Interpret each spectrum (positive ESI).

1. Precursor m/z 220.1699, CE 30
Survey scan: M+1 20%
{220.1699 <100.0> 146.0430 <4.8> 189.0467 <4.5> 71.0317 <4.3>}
Best ion formula, uncertain: C14H22NO+. RT 4.2 min.

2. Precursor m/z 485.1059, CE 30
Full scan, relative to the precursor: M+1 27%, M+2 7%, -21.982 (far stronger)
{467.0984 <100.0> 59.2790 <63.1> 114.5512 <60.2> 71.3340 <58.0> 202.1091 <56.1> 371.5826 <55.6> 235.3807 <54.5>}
Ion formula C22H22NaO11+; adduct and structure open. This ion alone may not settle the call. Some main peaks are unassigned, so the spectrum may be mixed. RT 4.0 min.

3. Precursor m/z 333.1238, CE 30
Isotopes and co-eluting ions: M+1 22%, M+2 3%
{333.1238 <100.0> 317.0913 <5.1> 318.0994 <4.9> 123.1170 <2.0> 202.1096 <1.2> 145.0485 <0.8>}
Best ion formula, uncertain: C20H17N2O3+. RT 3.9 min.

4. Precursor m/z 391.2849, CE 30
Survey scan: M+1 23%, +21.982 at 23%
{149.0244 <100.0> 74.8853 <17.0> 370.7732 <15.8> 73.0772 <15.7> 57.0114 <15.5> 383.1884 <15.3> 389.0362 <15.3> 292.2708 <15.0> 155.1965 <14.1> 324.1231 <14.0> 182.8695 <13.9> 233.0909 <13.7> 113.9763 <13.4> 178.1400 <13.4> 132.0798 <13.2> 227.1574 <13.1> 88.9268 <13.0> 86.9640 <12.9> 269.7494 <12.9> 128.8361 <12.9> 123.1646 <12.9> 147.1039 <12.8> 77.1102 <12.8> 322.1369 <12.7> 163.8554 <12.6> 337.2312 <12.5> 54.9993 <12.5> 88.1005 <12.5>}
Best ion formula, uncertain: C24H39O4+. Some main peaks are unassigned, so the spectrum may be mixed. RT 3.7 min.

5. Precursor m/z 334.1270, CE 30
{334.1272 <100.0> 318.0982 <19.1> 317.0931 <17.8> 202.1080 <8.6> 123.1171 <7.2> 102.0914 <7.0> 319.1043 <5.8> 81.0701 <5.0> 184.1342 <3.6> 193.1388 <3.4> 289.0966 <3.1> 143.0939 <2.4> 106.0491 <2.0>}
Low-mass fragments fit 123.1171 C9H15+, 102.0914 C5H12NO+, 81.0701 C6H9+. The spectrum may be mixed. RT 4.0 min.

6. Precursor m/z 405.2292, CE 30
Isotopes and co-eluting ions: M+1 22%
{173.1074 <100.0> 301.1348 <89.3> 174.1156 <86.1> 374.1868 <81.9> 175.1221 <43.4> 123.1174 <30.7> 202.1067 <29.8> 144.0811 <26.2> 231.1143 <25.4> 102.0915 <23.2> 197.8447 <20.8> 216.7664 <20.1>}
Formula candidates: C24H29N4O2+ (67% of fragment height). The first would be C24H28N4O2 as [M+H]+. Assuming C24H29N4O2+: fragment formulas: 374.1868 C23H24N3O2+, 301.1348 C20H17N2O+, 173.1074 C11H13N2+, 144.0811 C10H10N+, 123.1174 C9H15+, 102.0915 C5H12NO+. Neutral losses: CH5N to 374.1868. RT 4.2 min.

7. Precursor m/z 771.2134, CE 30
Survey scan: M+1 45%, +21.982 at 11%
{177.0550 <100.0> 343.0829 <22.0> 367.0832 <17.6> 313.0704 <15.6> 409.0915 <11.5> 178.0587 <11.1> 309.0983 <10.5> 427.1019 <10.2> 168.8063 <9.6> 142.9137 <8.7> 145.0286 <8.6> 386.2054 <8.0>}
Best ion formula, uncertain: C37H39O18+. Estimated probability 0.80. RT 4.2 min.
Annotated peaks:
145.0286 = C9H5O2+
177.0550 = C10H9O3+
313.0704 = C17H13O6+
409.0915 = C22H17O8+
427.1019 = C22H19O9+

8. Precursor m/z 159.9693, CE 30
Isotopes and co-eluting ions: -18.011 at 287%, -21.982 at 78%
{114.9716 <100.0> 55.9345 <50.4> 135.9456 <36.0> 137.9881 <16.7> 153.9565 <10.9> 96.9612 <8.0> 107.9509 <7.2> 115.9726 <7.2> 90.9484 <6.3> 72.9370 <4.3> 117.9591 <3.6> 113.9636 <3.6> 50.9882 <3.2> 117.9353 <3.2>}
Reads as inorganic or metal-containing ion. Estimated probability 0.80. RT 4.5 min.

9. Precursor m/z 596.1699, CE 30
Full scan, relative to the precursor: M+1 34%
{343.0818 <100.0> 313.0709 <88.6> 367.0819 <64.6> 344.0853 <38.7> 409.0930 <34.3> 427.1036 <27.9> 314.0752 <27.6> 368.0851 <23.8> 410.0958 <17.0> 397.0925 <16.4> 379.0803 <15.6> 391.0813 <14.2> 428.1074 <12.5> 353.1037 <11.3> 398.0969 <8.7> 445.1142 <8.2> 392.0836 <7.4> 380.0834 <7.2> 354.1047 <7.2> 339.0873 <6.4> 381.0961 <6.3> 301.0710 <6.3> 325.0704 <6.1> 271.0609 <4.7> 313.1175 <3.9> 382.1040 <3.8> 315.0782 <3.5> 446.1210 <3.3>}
Ion formula C27H31O15+; adduct and structure open. Class: Flavonoids. What was isolated is the M+1 isotope of that ion. Estimated probability 0.98. RT 3.9 min.

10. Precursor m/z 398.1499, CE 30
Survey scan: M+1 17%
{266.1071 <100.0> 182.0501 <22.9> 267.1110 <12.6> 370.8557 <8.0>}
Tentatively 2-Methylthioribosyl-trans-zeatin, CSc1nc(NCC=C(C)CO)c2ncn(C3OC(CO)C(O)C3O)c2n1 (C16H23N5O5S, [M+H]+). Estimated probability 0.69. RT 4.2 min.
Chance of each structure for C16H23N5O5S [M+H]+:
0.69 2-Methylthioribosyl-trans-zeatin, CSc1nc(NCC=C(C)CO)c2ncn(C3OC(CO)C(O)C3O)c2n1
0.31 not listed
Annotated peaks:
182.0501 = C6H8N5S+
266.1071 = C11H16N5OS+

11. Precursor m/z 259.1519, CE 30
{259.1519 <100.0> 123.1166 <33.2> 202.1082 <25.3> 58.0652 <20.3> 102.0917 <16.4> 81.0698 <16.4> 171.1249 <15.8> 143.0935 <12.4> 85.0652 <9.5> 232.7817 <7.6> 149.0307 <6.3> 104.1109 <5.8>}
Low-mass fragments fit 123.1166 C9H15+, 102.0917 C5H12NO+, 81.0698 C6H9+, 58.0652 C3H8N+. The spectrum may be mixed. RT 4.1 min.

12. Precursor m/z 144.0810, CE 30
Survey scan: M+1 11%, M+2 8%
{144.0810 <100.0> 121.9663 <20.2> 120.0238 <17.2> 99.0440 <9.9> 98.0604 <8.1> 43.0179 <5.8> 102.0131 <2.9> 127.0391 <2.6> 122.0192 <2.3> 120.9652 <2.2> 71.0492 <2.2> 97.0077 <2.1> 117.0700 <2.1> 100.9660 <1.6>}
Ion formula C10H10N+; adduct and structure open. Possibly formed in the source. RT 3.4 min.

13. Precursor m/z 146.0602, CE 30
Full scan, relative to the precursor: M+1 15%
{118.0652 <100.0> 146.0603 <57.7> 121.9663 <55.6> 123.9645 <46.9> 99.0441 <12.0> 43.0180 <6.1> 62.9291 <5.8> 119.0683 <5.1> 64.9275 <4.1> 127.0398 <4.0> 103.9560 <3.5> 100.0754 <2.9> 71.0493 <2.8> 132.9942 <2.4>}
Ion formula C9H8NO+; adduct and structure open. RT 4.5 min.

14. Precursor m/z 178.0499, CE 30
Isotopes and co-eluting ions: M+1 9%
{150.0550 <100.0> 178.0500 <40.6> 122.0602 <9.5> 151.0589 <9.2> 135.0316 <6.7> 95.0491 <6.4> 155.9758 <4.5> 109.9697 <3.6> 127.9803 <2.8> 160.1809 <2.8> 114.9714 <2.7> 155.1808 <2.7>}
Ion C9H8NO3+, likely [M+H]+ of C9H7NO3; structure open. Estimated probability 0.81. RT 3.9 min.
Chance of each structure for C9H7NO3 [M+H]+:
0.18 5-Methoxyisatin, COc1ccc2c(c1)C(=O)C(=O)N2
0.82 not listed
Annotated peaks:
95.0491 = C6H7O+
122.0602 = C7H8NO+
150.0550 = C8H8NO2+
178.0500 = C9H8NO3+ (precursor)

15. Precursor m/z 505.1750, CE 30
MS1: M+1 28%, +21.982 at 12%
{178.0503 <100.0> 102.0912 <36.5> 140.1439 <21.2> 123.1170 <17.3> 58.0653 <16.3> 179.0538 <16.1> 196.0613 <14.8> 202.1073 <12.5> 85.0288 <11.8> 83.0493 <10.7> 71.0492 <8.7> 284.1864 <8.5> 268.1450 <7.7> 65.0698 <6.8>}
Ion C21H30NO13+, likely [M+H]+ of C21H29NO13; structure open. What was isolated is the M+1 isotope of that ion. Estimated probability 0.91. RT 3.6 min.

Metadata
MS platform: Thermo Orbitrap Exploris 120
Run details: group: thermophile; strain: isolate CR2; material: sterilized milk culture; treatment: thermophilic isolate inoculated, 55 C for 48 hours; method: positive ion mode; chromatography: Reversed phase; ACQUITY UPLC HSS T3 (150 x 2.1mm,1.8um)
Title: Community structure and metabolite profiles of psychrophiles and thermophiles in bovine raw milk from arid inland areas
